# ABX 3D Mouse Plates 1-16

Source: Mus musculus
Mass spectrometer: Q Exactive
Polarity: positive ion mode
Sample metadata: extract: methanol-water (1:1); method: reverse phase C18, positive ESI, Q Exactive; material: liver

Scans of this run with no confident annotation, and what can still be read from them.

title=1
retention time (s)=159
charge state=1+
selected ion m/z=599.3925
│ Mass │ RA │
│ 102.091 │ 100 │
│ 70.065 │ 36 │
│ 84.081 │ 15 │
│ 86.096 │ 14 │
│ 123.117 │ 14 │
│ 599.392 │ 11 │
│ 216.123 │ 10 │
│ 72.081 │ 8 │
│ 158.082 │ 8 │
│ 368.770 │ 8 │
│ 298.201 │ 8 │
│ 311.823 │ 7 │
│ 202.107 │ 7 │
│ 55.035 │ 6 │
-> Small ions: 158.082 C7H12NO3+, 123.117 C9H15+, 102.091 C5H12NO+, 86.096 C5H12N+, 84.081 C5H10N+, 72.081 C4H10N+, 70.065 C4H8N+.

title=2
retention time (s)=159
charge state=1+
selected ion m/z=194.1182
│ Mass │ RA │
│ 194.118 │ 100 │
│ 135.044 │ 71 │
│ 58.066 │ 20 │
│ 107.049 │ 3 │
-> [M]+ of C11H16NO2; best candidate, uncertain: (4-carboxyphenyl)methyl-trimethylazanium, C[N+](C)(C)Cc1ccc(C(=O)O)cc1. Estimated probability 0.58.
Assigned peaks: 58.066 C3H8N+ (C8H8O2 lost); 107.049 C7H7O+ (C4H9NO lost); 135.044 C8H7O2+ (C3H9N lost); 194.118 precursor
Candidates for C11H16NO2 [M]+, with the chance of each: (4-carboxyphenyl)methyl-trimethylazanium, C[N+](C)(C)Cc1ccc(C(=O)O)cc1: 58%; (3-carboxyphenyl)methyl-trimethylazanium, C[N+](C)(C)Cc1cccc(C(=O)O)c1: 6%; none of these: 36%

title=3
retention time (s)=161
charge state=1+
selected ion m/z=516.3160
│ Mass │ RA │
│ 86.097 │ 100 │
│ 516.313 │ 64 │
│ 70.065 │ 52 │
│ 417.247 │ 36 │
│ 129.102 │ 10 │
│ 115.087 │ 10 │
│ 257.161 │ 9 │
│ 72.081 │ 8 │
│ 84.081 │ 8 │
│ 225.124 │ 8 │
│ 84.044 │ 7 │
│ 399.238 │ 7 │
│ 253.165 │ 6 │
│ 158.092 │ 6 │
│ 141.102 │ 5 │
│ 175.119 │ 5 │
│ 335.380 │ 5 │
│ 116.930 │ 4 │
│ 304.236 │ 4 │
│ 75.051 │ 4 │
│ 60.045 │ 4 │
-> Best ion formula, uncertain: C22H42N7O7+. A better scan would help confirm this. Estimated probability 0.71.
Assigned peaks: 70.065 C4H8N+; 72.081 C4H10N+; 84.044 C4H6NO+; 84.081 C5H10N+; 86.097 C5H12N+; 115.087 C5H11N2O+; 129.102 C6H13N2O+; 141.102 C7H13N2O+; 158.092 C6H12N3O2+; 175.119 C6H15N4O2+; 225.124 C11H17N2O3+; 253.165 C11H25O6+; 257.161 C11H21N4O3+; 304.236 C13H30N5O3+; 417.247 C17H33N6O6+ (C5H9NO lost); 516.313 precursor

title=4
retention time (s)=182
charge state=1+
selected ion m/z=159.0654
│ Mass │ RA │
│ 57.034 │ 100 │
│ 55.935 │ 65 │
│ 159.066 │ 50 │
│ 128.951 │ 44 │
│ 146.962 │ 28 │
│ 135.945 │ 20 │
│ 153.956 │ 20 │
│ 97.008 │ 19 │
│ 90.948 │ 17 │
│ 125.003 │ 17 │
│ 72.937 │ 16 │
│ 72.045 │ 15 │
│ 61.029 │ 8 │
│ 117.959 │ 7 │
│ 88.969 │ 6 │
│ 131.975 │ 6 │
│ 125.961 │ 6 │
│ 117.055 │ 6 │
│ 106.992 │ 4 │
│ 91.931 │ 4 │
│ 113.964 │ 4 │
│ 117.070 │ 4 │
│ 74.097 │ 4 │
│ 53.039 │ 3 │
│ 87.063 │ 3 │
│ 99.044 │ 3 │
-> Best ion formula, uncertain: C7H11O4+.

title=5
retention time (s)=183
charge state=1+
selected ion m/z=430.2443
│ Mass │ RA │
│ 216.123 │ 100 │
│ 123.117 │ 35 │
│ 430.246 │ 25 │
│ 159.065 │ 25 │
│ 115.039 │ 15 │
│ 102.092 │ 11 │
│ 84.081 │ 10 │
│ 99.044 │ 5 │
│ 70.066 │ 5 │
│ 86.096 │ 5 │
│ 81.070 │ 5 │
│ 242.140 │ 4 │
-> [M+H]+ of C21H35NO8, probably COC(=O)CCC(=O)OCCN1C(C)(C)CC(OC(=O)CCC(=O)OC)CC1(C)C. Class: Carboxylic acids and derivatives. Estimated probability 0.77.
Assigned peaks: 70.066 C4H8N+; 81.070 C6H9+; 84.081 C5H10N+ tetrahydropyridinium (piperidine type); 86.096 C5H12N+; 99.044 C5H7O2+; 102.092 C5H12NO+; 115.039 C5H7O3+; 123.117 C9H15+; 159.065 C7H11O4+; 216.123 C10H18NO4+; 430.246 precursor
Candidates for C21H35NO8 [M+H]+, with the chance of each: COC(=O)CCC(=O)OCCN1C(C)(C)CC(OC(=O)CCC(=O)OC)CC1(C)C: 77%; none of these: 23%

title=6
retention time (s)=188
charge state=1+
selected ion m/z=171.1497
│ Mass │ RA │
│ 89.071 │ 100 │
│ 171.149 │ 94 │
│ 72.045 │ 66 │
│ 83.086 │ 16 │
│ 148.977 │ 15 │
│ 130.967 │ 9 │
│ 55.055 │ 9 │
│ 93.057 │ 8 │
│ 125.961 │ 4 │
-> Likely formula C9H18N2O ([M+H]+, ion C9H19N2O+). Estimated probability 0.89.
Assigned peaks: 55.055 C4H7+ (C5H12N2O lost); 72.045 C3H6NO+ (C6H13N lost); 83.086 C6H11+ (C3H8N2O lost); 89.071 C3H9N2O+ (C6H10 lost); 171.149 precursor
Candidates for C9H18N2O [M+H]+, with the chance of each: 3-Cyclohexyl-1,1-dimethylurea, CN(C)C(=O)NC1CCCCC1: 28%; none of these: 72%

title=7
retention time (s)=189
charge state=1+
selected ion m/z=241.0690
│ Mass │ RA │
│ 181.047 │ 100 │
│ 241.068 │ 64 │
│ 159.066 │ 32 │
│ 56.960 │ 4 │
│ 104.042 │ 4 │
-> [M+Na]+ of C9H14O6; best candidate, uncertain: triacetin, CC(=O)OCC(COC(C)=O)OC(C)=O. Estimated probability 0.66.
Assigned peaks: 159.066 C7H11O4+ (C2H3NaO2 lost); 181.047 C7H10NaO4+ (C2H4O2 lost); 241.068 precursor
Candidates for C9H14O6 [M+Na]+, with the chance of each: triacetin, CC(=O)OCC(COC(C)=O)OC(C)=O: 66%; dimethyl 3-acetyloxypentanedioate, COC(=O)CC(CC(=O)OC)OC(C)=O: 3%; none of these: 31%

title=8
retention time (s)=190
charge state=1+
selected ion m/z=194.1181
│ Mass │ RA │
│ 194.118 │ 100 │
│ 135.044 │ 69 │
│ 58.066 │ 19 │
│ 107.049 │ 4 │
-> [M]+ of C11H16NO2; best candidate, uncertain: (4-carboxyphenyl)methyl-trimethylazanium, C[N+](C)(C)Cc1ccc(C(=O)O)cc1. Estimated probability 0.58.
Assigned peaks: 58.066 C3H8N+ (C8H8O2 lost); 107.049 C7H7O+ (C4H9NO lost); 135.044 C8H7O2+ (C3H9N lost); 194.118 precursor
Candidates for C11H16NO2 [M]+, with the chance of each: (4-carboxyphenyl)methyl-trimethylazanium, C[N+](C)(C)Cc1ccc(C(=O)O)cc1: 58%; (3-carboxyphenyl)methyl-trimethylazanium, C[N+](C)(C)Cc1cccc(C(=O)O)c1: 6%; none of these: 36%

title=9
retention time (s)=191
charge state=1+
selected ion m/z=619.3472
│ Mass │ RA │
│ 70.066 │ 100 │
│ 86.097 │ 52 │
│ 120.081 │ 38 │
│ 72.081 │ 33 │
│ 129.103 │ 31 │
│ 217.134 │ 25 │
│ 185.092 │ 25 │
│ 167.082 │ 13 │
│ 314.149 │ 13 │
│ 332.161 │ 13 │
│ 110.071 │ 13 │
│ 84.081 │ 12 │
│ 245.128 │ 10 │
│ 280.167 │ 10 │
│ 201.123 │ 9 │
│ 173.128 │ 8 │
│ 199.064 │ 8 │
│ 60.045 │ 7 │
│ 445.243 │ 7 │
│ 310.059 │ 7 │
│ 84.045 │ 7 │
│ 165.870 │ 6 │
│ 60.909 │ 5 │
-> Likely formula C30H46N6O8 ([M+H]+, ion C30H47N6O8+). Estimated probability 0.73.
Assigned peaks: 60.045 C2H6NO+; 70.066 C4H8N+; 72.081 C4H10N+; 84.045 C4H6NO+; 84.081 C5H10N+; 86.097 C5H12N+; 110.071 C5H8N3+; 120.081 C8H10N+; 129.103 C6H13N2O+; 167.082 C8H11N2O2+; 173.128 C8H17N2O2+; 185.092 C8H13N2O3+; 201.123 C9H17N2O3+; 217.134 C13H17N2O+; 245.128 C14H17N2O2+; 280.167 C14H22N3O3+; 314.149 C17H20N3O3+; 332.161 C17H22N3O4+; 445.243 C23H33N4O5+ (C7H14N2O3 lost)
Candidates for C30H46N6O8 [M+H]+, with the chance of each: CC(C)CC(NC(=O)C(CO)NC(=O)C1CCCN1C(=O)C(N)Cc1ccccc1)C(=O)NC(C(=O)NCC(=O)O)C(C)C (in silico): 10%; CCC(C)C(NC(=O)C(CO)NC(=O)C1CCCN1C(=O)C(N)Cc1ccccc1)C(=O)NC(C(=O)NCC(=O)O)C(C)C (in silico): 3%; none of these: 87%

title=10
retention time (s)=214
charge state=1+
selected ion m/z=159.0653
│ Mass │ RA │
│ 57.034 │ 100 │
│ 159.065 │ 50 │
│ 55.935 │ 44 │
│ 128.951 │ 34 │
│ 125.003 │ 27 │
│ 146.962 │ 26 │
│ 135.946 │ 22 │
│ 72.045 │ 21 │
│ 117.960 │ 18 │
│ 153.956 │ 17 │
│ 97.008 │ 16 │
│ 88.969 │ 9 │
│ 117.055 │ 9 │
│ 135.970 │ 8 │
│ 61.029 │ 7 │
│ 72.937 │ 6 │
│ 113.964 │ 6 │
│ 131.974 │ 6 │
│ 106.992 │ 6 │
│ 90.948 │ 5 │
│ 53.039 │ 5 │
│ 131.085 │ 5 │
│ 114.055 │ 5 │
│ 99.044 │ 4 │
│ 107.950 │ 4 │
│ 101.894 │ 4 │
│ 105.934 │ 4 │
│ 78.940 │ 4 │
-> Best ion formula, uncertain: C7H11O4+.

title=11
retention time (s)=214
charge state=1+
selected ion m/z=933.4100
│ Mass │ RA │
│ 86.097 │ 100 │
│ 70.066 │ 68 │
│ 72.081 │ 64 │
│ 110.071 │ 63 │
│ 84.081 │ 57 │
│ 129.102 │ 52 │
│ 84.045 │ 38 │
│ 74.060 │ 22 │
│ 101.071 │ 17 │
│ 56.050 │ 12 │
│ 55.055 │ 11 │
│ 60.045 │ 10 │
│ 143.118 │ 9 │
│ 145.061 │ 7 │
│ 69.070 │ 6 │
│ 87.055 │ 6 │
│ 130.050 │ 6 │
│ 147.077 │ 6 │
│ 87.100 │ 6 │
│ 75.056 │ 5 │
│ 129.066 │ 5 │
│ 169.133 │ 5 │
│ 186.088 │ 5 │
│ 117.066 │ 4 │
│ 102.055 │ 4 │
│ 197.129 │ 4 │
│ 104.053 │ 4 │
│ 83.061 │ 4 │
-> Small ions: 147.077 C5H11N2O3+, 145.061 C5H9N2O3+, 143.118 C7H15N2O+, 130.050 C5H8NO3+, 129.102 C6H13N2O+, 129.066 C5H9N2O2+, 110.071 C5H8N3+, 101.071 C4H9N2O+, 87.055 C3H7N2O+, 86.097 C5H12N+, 84.081 C5H10N+, 84.045 C4H6NO+, 75.056 C2H7N2O+, 74.060 C3H8NO+, 72.081 C4H10N+, 70.066 C4H8N+, 69.070 C5H9+, 60.045 C2H6NO+, 56.050 C3H6N+, 55.055 C4H7+.

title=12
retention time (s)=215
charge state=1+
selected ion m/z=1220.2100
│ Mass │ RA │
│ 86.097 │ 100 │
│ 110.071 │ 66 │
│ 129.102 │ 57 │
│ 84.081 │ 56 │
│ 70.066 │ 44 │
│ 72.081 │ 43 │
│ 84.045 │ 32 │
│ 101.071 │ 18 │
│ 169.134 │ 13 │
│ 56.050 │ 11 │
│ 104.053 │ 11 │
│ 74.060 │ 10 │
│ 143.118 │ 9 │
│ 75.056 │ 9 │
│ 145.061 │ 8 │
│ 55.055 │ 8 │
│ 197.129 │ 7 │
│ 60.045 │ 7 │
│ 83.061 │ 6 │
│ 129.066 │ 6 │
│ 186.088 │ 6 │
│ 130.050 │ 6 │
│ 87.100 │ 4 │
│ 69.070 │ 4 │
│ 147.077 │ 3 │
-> Small ions: 169.134 C9H17N2O+, 145.061 C5H9N2O3+, 130.050 C5H8NO3+, 129.102 C6H13N2O+, 129.066 C5H9N2O2+, 110.071 C5H8N3+, 101.071 C4H9N2O+, 86.097 C5H12N+, 84.081 C5H10N+, 84.045 C4H6NO+, 83.061 C4H7N2+, 75.056 C2H7N2O+, 74.060 C3H8NO+, 72.081 C4H10N+, 70.066 C4H8N+, 60.045 C2H6NO+, 56.050 C3H6N+, 55.055 C4H7+.

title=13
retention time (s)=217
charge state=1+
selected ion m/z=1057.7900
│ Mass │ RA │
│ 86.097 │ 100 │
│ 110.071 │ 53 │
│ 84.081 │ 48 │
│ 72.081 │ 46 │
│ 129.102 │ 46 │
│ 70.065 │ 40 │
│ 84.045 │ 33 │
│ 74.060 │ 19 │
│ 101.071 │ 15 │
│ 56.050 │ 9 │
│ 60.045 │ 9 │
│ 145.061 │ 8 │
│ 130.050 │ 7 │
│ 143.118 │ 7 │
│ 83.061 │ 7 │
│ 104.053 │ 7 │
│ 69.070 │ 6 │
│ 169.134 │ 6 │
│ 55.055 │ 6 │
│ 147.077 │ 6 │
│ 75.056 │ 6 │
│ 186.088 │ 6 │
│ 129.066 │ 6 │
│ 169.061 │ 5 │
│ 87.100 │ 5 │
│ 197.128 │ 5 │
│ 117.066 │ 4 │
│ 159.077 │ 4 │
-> Small ions: 169.134 C9H17N2O+, 169.061 C7H9N2O3+, 147.077 C5H11N2O3+, 145.061 C5H9N2O3+, 143.118 C7H15N2O+, 130.050 C5H8NO3+, 129.102 C6H13N2O+, 129.066 C5H9N2O2+, 110.071 C5H8N3+, 101.071 C4H9N2O+, 86.097 C5H12N+, 84.081 C5H10N+, 84.045 C4H6NO+, 83.061 C4H7N2+, 75.056 C2H7N2O+, 74.060 C3H8NO+, 72.081 C4H10N+, 70.065 C4H8N+, 69.070 C5H9+, 60.045 C2H6NO+, 56.050 C3H6N+, 55.055 C4H7+.

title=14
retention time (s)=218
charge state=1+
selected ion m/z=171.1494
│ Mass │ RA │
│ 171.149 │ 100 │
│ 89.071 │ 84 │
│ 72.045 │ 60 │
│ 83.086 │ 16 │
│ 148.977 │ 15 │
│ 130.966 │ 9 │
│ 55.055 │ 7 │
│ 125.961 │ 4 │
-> Likely formula C9H18N2O ([M+H]+, ion C9H19N2O+). Estimated probability 0.89.
Assigned peaks: 55.055 C4H7+ (C5H12N2O lost); 72.045 C3H6NO+ (C6H13N lost); 83.086 C6H11+ (C3H8N2O lost); 89.071 C3H9N2O+ (C6H10 lost); 171.149 precursor
Candidates for C9H18N2O [M+H]+, with the chance of each: 3-Cyclohexyl-1,1-dimethylurea, CN(C)C(=O)NC1CCCCC1: 28%; none of these: 72%

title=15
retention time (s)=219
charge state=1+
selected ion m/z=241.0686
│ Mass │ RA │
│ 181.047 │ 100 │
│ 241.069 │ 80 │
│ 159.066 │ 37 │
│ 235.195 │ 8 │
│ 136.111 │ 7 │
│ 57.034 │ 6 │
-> [M+Na]+ of C9H14O6, probably triacetin, CC(=O)OCC(COC(C)=O)OC(C)=O. Class: Glycerolipids. Estimated probability 0.78.
Assigned peaks: 57.034 C3H5O+ (C6H9NaO5 lost); 159.066 C7H11O4+ (C2H3NaO2 lost); 181.047 C7H10NaO4+ (C2H4O2 lost); 241.069 precursor
Candidates for C9H14O6 [M+Na]+, with the chance of each: triacetin, CC(=O)OCC(COC(C)=O)OC(C)=O: 78%; none of these: 22%

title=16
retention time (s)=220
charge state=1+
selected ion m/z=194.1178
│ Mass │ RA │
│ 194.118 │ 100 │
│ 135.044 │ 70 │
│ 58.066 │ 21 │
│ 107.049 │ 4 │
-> [M]+ of C11H16NO2; best candidate, uncertain: (4-carboxyphenyl)methyl-trimethylazanium, C[N+](C)(C)Cc1ccc(C(=O)O)cc1. Estimated probability 0.58.
Assigned peaks: 58.066 C3H8N+ (C8H8O2 lost); 107.049 C7H7O+ (C4H9NO lost); 135.044 C8H7O2+ (C3H9N lost); 194.118 precursor
Candidates for C11H16NO2 [M]+, with the chance of each: (4-carboxyphenyl)methyl-trimethylazanium, C[N+](C)(C)Cc1ccc(C(=O)O)cc1: 58%; (3-carboxyphenyl)methyl-trimethylazanium, C[N+](C)(C)Cc1cccc(C(=O)O)c1: 6%; none of these: 36%

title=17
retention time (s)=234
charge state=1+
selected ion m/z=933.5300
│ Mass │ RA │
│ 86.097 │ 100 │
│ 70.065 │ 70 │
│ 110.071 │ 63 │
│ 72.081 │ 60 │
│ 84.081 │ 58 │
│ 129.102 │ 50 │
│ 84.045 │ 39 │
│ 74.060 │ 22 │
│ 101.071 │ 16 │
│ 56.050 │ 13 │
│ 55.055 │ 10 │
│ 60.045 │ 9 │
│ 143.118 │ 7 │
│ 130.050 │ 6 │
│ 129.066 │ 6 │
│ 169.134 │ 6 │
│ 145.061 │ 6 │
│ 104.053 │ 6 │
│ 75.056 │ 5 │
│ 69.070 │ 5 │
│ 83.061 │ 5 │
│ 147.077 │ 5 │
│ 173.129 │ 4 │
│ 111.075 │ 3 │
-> Best ion formula, uncertain: C44H71N10O12+. The selected precursor is its M+2 isotope peak. Estimated probability 0.67.

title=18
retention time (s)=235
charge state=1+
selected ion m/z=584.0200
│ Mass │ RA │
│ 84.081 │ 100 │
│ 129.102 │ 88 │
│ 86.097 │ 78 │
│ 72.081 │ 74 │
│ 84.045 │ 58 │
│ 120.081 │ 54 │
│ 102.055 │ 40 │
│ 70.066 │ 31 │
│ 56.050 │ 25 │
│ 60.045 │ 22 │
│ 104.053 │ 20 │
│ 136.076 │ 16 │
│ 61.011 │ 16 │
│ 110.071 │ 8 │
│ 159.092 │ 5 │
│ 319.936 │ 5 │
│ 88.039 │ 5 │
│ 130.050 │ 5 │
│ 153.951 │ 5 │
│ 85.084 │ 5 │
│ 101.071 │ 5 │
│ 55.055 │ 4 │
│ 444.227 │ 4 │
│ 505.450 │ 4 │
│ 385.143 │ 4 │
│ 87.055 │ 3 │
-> Small ions: 159.092 C10H11N2+, 136.076 C8H10NO+, 130.050 C5H8NO3+, 129.102 C6H13N2O+, 120.081 C8H10N+, 110.071 C5H8N3+, 102.055 C4H8NO2+, 88.039 C3H6NO2+, 86.097 C5H12N+, 84.081 C5H10N+, 84.045 C4H6NO+, 72.081 C4H10N+, 70.066 C4H8N+, 60.045 C2H6NO+, 56.050 C3H6N+.

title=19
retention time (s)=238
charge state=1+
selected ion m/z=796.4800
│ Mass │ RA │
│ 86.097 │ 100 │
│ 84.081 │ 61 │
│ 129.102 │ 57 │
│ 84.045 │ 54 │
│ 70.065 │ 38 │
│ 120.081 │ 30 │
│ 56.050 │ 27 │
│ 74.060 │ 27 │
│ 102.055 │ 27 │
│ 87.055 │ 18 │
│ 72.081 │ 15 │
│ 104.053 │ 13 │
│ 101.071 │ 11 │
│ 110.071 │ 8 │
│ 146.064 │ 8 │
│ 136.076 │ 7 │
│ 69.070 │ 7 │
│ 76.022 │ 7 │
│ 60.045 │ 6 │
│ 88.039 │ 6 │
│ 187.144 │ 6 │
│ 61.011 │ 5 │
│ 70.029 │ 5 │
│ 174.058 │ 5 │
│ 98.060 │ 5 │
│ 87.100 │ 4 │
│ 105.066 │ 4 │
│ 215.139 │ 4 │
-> Small ions: 136.076 C8H10NO+, 129.102 C6H13N2O+, 120.081 C8H10N+, 110.071 C5H8N3+, 102.055 C4H8NO2+, 101.071 C4H9N2O+, 88.039 C3H6NO2+, 87.055 C3H7N2O+, 86.097 C5H12N+, 84.081 C5H10N+, 84.045 C4H6NO+, 74.060 C3H8NO+, 72.081 C4H10N+, 70.065 C4H8N+, 69.070 C5H9+, 60.045 C2H6NO+, 56.050 C3H6N+.
